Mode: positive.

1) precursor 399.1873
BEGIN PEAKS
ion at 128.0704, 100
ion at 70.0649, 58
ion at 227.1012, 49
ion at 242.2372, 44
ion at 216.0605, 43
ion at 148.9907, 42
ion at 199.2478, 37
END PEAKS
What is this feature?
C17H27N4O7+; most likely C17H26N4O7 as [M+H]+. No structure assigned. Class: Polypeptides. This scan alone may not settle the call. RT 258 s. CE 35.
Annotated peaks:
  70.0649: C4H8N+
  128.0704: C6H10NO2+
  216.0605: C7H10N3O5+
  227.1012: C10H15N2O4+

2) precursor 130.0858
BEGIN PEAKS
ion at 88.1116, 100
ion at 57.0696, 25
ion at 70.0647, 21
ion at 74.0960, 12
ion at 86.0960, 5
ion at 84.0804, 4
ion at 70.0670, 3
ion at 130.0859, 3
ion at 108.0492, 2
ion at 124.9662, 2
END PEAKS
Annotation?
The ion is C6H12NO2+. RT 258 s. CE 35.

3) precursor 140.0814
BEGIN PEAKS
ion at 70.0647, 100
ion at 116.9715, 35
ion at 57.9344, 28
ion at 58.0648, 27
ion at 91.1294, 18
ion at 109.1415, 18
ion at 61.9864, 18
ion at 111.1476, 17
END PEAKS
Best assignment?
The ion is C6H10N3O+. This scan alone may not settle the call. Some main peaks are unassigned, so the spectrum may be mixed. The spectrum may be mixed. RT 259 s. CE 35.

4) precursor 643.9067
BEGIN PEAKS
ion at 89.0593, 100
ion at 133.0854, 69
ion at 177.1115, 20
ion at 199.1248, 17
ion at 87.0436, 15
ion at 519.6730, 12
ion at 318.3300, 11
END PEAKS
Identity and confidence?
Unknown. The spectrum may be mixed. RT 260 s. CE 35.

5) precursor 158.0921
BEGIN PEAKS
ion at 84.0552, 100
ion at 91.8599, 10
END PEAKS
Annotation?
C6H12N3O2+; most likely C6H11N3O2 as [M+H]+. No structure assigned. This scan alone may not settle the call. RT 260 s. CE 35.
Annotated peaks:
  84.0552: C3H6N3+ (loss of C3H6O2)

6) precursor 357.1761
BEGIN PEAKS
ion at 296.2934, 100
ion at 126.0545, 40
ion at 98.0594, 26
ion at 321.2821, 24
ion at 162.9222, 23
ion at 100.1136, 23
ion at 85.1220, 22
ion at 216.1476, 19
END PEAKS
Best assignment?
Best ion formula, uncertain: C15H25N4O6+. Another ion of the same compound would help confirm this. Some main peaks are unassigned, so the spectrum may be mixed. RT 261 s. CE 35.

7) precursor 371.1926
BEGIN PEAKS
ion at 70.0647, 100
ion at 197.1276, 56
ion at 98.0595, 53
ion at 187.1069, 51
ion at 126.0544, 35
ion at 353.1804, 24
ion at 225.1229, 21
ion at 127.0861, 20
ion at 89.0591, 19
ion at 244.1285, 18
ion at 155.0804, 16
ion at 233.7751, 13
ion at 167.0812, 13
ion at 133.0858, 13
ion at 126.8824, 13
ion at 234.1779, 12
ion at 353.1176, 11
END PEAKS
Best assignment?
Losses from the precursor: H2O to 353.1804. RT 262 s. CE 35.

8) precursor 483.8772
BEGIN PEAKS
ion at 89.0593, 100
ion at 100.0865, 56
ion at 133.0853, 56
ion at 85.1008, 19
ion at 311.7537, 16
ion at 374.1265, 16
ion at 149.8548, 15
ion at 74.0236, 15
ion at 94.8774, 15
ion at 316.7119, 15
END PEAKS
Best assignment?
No annotation. The spectrum may be mixed. RT 262 s. CE 35.

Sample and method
Sample origin: Homo sapiens
Instrument: Obitrap ID-X Tribrid
Sample: material: tibial bone; clinical group: deceased body donor; decomposition stage: Skeletonised; method: HILIC, positive ESI, metabolomics; time: 790 days post-mortem
Study: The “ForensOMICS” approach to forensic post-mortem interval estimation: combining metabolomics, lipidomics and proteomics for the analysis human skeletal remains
